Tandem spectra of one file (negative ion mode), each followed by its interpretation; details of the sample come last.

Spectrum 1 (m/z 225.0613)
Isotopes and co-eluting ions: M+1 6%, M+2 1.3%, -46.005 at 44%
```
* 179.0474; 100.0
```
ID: Ion formula probably C7H13O8-. A better scan would help confirm this. Much of the strong signal is not assigned to this ion. RT = 19.9 min Energy setting: 35.

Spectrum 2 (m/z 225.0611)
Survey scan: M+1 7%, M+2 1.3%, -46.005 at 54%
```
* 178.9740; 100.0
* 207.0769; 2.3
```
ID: Ion formula probably C7H13O8-. A better scan would help confirm this. Much of the strong signal is not assigned to this ion. RT = 20.2 min Energy setting: 35.

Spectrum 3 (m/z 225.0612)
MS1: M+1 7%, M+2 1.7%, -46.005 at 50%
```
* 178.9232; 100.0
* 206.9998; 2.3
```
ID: Ion formula probably C7H13O8-. A better scan would help confirm this. Much of the strong signal is not assigned to this ion. RT = 20.2 min Energy setting: 35.

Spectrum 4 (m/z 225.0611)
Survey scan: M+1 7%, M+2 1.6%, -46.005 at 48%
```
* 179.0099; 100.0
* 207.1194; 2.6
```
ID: Ion formula probably C7H13O8-. A better scan would help confirm this. Much of the strong signal is not assigned to this ion. RT = 20.2 min Energy setting: 35.

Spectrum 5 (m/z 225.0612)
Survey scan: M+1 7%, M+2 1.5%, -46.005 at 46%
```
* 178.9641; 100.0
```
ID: Ion formula probably C7H13O8-. A better scan would help confirm this. Much of the strong signal is not assigned to this ion. RT = 19.8 min Energy setting: 35.

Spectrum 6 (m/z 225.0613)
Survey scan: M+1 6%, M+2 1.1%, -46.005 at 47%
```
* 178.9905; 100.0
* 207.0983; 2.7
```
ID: Ion formula probably C7H13O8-. A better scan would help confirm this. Much of the strong signal is not assigned to this ion. RT = 20.3 min Energy setting: 35.

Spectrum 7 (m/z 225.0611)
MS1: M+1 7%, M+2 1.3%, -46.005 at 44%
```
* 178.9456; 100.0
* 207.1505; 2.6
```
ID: Ion formula probably C7H13O8-. Much of the strong signal is not assigned to this ion. RT = 20.1 min Energy setting: 35.

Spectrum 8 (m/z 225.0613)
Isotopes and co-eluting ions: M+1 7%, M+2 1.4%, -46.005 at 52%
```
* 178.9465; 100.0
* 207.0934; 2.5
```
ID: Ion formula probably C7H13O8-. A better scan would help confirm this. Much of the strong signal is not assigned to this ion. RT = 20.1 min Energy setting: 35.

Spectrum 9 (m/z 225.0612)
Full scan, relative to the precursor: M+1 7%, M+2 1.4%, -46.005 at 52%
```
* 179.0190; 100.0 (C5H7O7- loss of C2H6O)
* 207.0967; 2.1
```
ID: Ion formula probably C7H13O8-. A better scan would help confirm this. Confidence 0.88. RT = 20.1 min Energy setting: 35.

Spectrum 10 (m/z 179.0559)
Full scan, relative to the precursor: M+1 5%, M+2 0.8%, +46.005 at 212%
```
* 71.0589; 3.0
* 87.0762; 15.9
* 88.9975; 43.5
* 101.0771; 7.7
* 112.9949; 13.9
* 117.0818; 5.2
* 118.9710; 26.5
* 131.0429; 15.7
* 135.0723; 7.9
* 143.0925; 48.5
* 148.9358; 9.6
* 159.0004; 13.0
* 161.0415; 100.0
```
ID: Ion formula probably C6H11O6-. This ion alone may not settle the call. Much of the strong signal is not assigned to this ion. RT = 20.3 min Energy setting: 35.

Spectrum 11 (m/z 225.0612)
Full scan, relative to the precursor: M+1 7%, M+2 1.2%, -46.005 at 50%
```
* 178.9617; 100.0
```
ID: Ion formula probably C7H13O8-. A better scan would help confirm this. Much of the strong signal is not assigned to this ion. RT = 19.9 min Energy setting: 35.

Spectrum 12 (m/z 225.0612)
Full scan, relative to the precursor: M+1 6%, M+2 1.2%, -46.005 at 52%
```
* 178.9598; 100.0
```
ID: Ion formula probably C7H13O8-. A better scan would help confirm this. Much of the strong signal is not assigned to this ion. RT = 20.1 min Energy setting: 35.

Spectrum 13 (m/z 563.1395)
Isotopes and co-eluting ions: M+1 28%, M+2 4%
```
* 353.1736; 35.5 (C22H25O4-)
* 365.1218; 2.2
* 383.1358; 34.2 (C18H23O9-)
* 395.0977; 2.5
* 413.1868; 5.4
* 425.1115; 7.8 (C19H21O11-)
* 443.1187; 100.0 (C19H23O12-)
* 455.1685; 6.5
* 473.0825; 83.7
* 485.1170; 5.8
* 503.1073; 34.8
* 515.2731; 2.1
* 527.0971; 3.4
* 545.0624; 20.4
```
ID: Composition C26H27O14-; not identified further. A better scan would help confirm this. Confidence 0.94. RT = 19.9 min Energy setting: 35.

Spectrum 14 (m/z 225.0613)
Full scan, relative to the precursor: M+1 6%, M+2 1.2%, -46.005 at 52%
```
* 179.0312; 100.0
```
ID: Ion formula probably C7H13O8-. A better scan would help confirm this. Much of the strong signal is not assigned to this ion. RT = 19.9 min Energy setting: 35.

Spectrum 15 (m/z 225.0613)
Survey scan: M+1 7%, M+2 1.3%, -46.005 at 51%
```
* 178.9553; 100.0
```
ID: Ion formula probably C7H13O8-. A better scan would help confirm this. Much of the strong signal is not assigned to this ion. RT = 19.8 min Energy setting: 35.

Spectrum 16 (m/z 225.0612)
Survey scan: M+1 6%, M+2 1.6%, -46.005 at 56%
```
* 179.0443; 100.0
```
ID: Ion formula probably C7H13O8-. A better scan would help confirm this. Much of the strong signal is not assigned to this ion. RT = 20.0 min Energy setting: 35.

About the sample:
Listed for the study as a whole: Jatropha curcas, blank sample
Acquired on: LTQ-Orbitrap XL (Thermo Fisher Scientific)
This injection: organism: Jatropha curcas; dev stage: stage 2; tissue: fruit
Title: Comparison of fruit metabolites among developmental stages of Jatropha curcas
